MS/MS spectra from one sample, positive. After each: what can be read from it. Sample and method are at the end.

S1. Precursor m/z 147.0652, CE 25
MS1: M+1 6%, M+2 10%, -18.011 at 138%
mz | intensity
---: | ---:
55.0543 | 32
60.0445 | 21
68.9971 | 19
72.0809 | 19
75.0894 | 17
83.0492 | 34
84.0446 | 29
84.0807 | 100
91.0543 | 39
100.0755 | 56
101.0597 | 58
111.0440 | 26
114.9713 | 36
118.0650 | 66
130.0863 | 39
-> Precursor loses 2 H2O to 111.0440, CH2O2 to 101.0597, CH2O2 + H2O to 83.0492. Small ions: 101.0597 C5H9O2+, 84.0807 C5H10N+, 84.0446 C4H6NO+, 83.0492 C5H7O+, 55.0543 C4H7+. No confident formula. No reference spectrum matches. RT = 4.1 min

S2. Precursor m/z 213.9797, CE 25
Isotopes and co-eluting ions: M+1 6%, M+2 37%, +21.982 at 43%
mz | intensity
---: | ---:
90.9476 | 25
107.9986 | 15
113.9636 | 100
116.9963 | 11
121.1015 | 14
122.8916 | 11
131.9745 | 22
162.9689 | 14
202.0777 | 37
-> Likely inorganic or metal-containing ion. Confidence 0.65. RT = 4.3 min

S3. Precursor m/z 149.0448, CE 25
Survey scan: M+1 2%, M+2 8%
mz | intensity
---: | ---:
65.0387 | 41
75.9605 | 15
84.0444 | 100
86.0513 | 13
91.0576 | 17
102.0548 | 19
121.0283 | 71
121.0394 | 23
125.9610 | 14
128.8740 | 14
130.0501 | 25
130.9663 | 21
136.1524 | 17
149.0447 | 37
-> Small ions: 84.0444 C4H6NO+. No confident formula. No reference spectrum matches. RT = 4.4 min

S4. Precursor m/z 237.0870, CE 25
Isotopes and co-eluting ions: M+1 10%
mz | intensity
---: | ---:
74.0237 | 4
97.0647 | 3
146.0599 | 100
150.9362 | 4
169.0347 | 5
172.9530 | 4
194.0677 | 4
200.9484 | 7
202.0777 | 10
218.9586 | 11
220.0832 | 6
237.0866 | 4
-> Candidate ion formulas, none certain: C11H13N2O4+ 0.54. If right, neutral C11H12N2O4, [M+H]+. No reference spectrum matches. RT = 4.5 min

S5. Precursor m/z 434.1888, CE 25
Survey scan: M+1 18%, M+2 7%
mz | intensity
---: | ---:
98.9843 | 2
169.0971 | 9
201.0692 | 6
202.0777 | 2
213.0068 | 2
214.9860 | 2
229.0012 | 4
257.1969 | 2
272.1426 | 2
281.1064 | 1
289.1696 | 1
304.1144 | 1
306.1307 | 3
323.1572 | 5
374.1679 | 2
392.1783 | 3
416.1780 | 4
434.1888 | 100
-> Precursor loses H2O to 416.1780, C2H2O to 392.1783, C2H4O2 to 374.1679. Small ions: 169.0971 C8H13N2O2+. Candidate ion formulas, none certain: C17H32N5O4S2+ 0.40. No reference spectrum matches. RT = 4.6 min

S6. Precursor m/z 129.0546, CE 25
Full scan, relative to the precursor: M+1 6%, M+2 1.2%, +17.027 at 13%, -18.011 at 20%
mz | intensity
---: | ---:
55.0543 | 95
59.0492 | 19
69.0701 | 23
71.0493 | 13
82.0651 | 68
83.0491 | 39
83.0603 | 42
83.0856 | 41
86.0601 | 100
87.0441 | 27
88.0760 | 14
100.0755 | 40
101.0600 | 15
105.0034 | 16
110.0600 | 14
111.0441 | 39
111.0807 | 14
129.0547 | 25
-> Precursor loses H2O to 111.0441, C2H2O to 87.0441, CH2O2 to 83.0491, C2H2O3 to 55.0543. Small ions: 111.0441 C6H7O2+, 101.0600 C5H9O2+, 87.0441 C4H7O2+, 83.0603 C4H7N2+, 83.0491 C5H7O+, 71.0493 C4H7O+, 69.0701 C5H9+, 59.0492 C3H7O+, 55.0543 C4H7+. No confident formula. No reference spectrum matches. RT = 4.7 min

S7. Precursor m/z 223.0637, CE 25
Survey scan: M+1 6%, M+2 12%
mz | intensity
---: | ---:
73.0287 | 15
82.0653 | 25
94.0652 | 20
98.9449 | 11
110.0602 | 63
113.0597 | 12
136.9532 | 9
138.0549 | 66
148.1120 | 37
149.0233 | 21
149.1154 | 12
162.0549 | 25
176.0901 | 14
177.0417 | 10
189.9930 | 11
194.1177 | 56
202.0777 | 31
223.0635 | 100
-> Small ions: 113.0597 C6H9O2+, 110.0602 C6H8NO+, 94.0652 C6H8N+, 82.0653 C5H8N+, 73.0287 C3H5O2+. No confident formula. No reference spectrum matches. RT = 4.8 min

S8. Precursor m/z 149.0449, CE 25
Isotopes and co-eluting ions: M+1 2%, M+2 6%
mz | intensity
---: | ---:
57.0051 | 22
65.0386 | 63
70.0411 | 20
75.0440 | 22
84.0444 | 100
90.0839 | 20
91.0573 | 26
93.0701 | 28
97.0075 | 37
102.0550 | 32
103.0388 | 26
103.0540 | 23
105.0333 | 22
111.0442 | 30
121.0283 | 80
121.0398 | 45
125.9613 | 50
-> Precursor loses CH2O2 to 103.0388, C2H2O3 to 75.0440. Small ions: 111.0442 C6H7O2+, 103.0388 C4H7O3+, 84.0444 C4H6NO+, 75.0440 C3H7O2+. No confident formula. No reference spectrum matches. RT = 4.9 min

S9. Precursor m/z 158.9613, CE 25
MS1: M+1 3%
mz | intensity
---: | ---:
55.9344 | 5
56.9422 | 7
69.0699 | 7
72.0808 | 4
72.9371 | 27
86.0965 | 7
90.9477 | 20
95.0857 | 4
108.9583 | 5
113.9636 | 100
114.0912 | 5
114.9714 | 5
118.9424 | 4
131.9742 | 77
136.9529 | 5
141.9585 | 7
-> Likely inorganic or metal-containing ion. Confidence 0.80. RT = 5.0 min

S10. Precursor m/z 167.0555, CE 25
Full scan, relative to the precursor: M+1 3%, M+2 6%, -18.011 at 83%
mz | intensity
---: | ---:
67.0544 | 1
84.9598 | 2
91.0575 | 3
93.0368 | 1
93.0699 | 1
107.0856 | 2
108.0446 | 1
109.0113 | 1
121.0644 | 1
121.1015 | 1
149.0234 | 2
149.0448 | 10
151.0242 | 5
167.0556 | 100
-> Likely siloxane background ion. Confidence 0.95. RT = 5.0 min

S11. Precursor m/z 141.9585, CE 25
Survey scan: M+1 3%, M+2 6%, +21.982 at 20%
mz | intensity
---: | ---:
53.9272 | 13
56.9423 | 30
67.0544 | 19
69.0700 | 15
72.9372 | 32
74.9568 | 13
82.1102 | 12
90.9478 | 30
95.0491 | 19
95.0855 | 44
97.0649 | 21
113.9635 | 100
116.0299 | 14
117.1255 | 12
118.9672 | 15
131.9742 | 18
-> Likely inorganic or metal-containing ion. Confidence 0.80. RT = 5.0 min

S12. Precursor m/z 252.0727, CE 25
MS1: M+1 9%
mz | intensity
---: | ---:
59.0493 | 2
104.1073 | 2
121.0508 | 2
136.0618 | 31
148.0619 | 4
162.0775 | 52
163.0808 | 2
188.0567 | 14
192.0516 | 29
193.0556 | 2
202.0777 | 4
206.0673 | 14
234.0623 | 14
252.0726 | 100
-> Likely 2-(9H-purin-6-ylamino)butanedioic acid, O=C(O)CC(Nc1ncnc2[nH]cnc12)C(=O)O (C9H9N5O4, [M+H]+). Class: Carboxylic acids and derivatives. Confidence 0.70. RT = 5.1 min.
Annotated peaks: 59.0493 = C3H7O+; 136.0618 = C5H6N5+ protonated adenine; 148.0619 = C6H6N5+; 162.0775 = C7H8N5+ (loss of C2H2O4); 188.0567 = C8H6N5O+ (loss of CH2O2 + H2O); 192.0516 = C7H6N5O2+ from *C(Nc1ncnc2[nH]cnc12)C(=O)O; 206.0673 = C8H8N5O2+ (loss of CH2O2); 234.0623 = C9H8N5O3+ (loss of H2O); 252.0726 = C9H10N5O4+ (precursor)
Ranked candidates for C9H9N5O4 [M+H]+: 2-(9H-purin-6-ylamino)butanedioic acid, O=C(O)CC(Nc1ncnc2[nH]cnc12)C(=O)O: 0.70; other: 0.30

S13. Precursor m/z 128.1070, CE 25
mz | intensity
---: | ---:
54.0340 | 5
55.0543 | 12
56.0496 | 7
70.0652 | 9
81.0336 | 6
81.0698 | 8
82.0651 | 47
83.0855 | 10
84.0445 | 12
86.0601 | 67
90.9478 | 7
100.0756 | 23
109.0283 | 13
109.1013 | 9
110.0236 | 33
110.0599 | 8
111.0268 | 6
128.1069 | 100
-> Tentative composition C7H14NO+. Confidence 0.90. The spectrum may be mixed. RT = 5.2 min.
Annotated peaks: 54.0340 = C3H4N+ (loss of C4H10O); 55.0543 = C4H7+ (loss of C3H7NO); 56.0496 = C3H6N+ (loss of C4H8O); 70.0652 = C4H8N+ (loss of C3H6O); 81.0698 = C6H9+ (loss of CH5NO); 82.0651 = C5H8N+ (loss of C2H6O); 83.0855 = C6H11+ (loss of CH3NO); 84.0445 = C4H6NO+ (loss of C3H8); 86.0601 = C4H8NO+ (loss of C3H6); 100.0756 = C5H10NO+ (loss of C2H4); 128.1069 = C7H14NO+ (precursor)

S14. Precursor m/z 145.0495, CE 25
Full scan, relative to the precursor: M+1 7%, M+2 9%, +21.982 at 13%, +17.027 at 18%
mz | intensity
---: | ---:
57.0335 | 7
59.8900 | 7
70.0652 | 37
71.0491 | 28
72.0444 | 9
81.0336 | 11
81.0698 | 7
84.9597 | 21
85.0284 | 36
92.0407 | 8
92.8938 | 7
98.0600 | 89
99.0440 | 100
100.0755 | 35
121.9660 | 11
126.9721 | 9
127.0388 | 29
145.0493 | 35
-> Precursor loses H2O to 127.0388, CH2O2 to 99.0440, C2H4O2 to 85.0284, C2H2O3 to 71.0491. Small ions: 127.0388 C6H7O3+, 99.0440 C5H7O2+, 85.0284 C4H5O2+, 81.0336 C5H5O+, 72.0444 C3H6NO+, 71.0491 C4H7O+, 57.0335 C3H5O+. No confident formula. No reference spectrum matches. RT = 5.2 min

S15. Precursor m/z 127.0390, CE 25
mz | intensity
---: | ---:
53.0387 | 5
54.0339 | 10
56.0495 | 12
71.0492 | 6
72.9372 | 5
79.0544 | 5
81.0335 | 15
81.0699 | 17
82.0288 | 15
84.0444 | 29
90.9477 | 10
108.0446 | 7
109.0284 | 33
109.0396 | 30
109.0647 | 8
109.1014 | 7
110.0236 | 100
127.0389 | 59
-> Ion formula C6H7O3+; adduct and structure open. The spectrum may be mixed. RT = 5.3 min

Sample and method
Sample origin: Homo sapiens
MS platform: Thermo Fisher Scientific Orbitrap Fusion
This injection: clinical group: maternal vitamin D deficient (25-D <20 ng/mL); extract: methanol; material: infant stool; sample source: Infant Stool MS Ionization; vitamin d status: Low
Dataset: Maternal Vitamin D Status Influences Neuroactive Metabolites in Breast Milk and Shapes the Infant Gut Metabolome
